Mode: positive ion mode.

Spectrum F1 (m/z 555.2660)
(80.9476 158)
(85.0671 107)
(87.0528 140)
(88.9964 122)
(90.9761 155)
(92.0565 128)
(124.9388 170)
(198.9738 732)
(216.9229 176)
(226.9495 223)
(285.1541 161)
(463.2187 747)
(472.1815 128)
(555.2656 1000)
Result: No confident formula. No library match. Elutes at 1171 s.

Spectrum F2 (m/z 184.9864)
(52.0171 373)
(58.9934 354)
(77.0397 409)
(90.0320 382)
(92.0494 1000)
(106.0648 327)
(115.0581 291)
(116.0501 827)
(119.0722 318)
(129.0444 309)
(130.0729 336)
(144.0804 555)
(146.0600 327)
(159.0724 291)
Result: No confident formula. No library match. Elutes at 1212 s.

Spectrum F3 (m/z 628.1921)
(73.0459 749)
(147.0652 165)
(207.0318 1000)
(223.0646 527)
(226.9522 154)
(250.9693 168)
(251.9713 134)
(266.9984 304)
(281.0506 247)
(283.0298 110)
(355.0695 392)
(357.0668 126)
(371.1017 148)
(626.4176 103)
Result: No confident formula. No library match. Elutes at 1246 s.

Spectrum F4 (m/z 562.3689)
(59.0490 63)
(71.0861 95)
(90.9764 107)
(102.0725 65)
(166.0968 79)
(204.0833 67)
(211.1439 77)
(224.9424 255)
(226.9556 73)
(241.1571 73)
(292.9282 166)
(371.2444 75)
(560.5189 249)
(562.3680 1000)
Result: Fragments with one fitting formula: 166.0968 C8H12N3O+, 71.0861 C5H11+, 59.0490 C3H7O+. No confident formula. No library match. Elutes at 1264 s.

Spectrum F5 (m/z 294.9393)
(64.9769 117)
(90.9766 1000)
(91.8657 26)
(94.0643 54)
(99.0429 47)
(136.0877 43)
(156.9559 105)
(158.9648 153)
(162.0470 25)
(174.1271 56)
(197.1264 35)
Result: Reads as salt cluster ion (C4O4F6Na3+). Elutes at 1286 s.

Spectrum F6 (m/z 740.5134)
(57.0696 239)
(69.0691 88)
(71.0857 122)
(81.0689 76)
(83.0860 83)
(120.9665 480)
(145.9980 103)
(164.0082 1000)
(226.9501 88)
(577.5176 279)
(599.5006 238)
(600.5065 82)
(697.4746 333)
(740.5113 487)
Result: Fragments with one fitting formula: 83.0860 C6H11+, 71.0857 C5H11+, 69.0691 C5H9+, 57.0696 C4H9+. No confident formula. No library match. Elutes at 1292 s.

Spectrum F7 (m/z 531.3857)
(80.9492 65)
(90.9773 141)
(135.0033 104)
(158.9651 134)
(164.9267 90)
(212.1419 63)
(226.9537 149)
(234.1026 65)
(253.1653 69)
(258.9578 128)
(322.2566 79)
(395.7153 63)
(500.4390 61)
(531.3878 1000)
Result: No confident formula. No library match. Elutes at 1297 s.

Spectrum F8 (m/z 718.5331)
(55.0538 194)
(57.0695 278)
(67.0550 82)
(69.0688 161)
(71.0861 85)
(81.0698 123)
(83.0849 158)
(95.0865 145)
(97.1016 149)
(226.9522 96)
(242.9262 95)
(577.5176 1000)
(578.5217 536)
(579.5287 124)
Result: Best ion formula, uncertain: C39H77NO8P+. Class: Glycerophospholipids. This scan alone may not settle the call. Elutes at 1308 s.
Peak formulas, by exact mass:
55.0538 C4H7+
57.0695 C4H9+
67.0550 C5H7+
71.0861 C5H11+
81.0698 C6H9+
83.0849 C6H11+
95.0865 C7H11+
97.1016 C7H13+
577.5176 C37H69O4+ (loss of C2H8NO4P)

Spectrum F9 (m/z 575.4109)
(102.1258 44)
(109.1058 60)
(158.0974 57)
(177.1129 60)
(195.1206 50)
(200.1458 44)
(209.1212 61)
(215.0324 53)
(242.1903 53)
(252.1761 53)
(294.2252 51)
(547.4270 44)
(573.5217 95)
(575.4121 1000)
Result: Fragments with one fitting formula: 158.0974 C11H12N+. No confident formula. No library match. Elutes at 1477 s.

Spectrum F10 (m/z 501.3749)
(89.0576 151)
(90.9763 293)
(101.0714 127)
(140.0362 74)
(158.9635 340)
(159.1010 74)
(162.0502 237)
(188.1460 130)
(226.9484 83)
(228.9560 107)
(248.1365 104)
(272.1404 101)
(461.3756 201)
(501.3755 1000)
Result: Fragments with one fitting formula: 101.0714 C4H9N2O+. No confident formula. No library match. Elutes at 1490 s.

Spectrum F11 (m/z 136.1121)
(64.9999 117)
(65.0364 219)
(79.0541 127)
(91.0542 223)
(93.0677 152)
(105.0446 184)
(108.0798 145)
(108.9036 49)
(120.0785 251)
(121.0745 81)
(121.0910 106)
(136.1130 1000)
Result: Ion formula C9H14N+; adduct and structure open. Elutes at 1609 s.

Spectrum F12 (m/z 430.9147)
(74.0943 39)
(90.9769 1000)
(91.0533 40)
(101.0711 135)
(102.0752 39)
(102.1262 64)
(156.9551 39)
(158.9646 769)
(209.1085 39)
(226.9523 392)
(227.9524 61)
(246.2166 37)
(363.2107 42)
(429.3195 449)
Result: Reads as salt cluster ion (C6H6O12Na7+). Elutes at 1632 s.

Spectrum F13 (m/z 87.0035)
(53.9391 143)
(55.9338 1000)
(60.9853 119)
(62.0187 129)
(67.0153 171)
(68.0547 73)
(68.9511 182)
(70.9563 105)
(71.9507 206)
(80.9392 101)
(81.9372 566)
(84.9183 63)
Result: Reads as inorganic or metal-containing ion. Elutes at 1666 s.

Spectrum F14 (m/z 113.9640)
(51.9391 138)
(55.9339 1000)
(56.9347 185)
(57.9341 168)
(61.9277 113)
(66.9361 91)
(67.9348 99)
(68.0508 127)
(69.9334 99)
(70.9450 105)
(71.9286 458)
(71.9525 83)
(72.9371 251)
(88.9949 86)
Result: Reads as inorganic or metal-containing ion. Elutes at 1673 s.

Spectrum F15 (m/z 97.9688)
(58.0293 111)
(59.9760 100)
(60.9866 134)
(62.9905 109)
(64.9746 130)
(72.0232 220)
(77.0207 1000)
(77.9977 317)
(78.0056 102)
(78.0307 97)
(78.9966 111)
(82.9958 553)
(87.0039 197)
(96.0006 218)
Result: No confident formula. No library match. Elutes at 1674 s.

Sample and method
Organism: Pseudomonas aeruginosa
Mass spectrometer: timsTOF Pro
Sample metadata: strain: isolate MHH17767; method: reversed-phase C18 LC-MS, ESI positive, timsTOF Pro; medium: LB medium; material: bacterial cell pellet; time: grown to OD600 about 2; extract: methanol
Data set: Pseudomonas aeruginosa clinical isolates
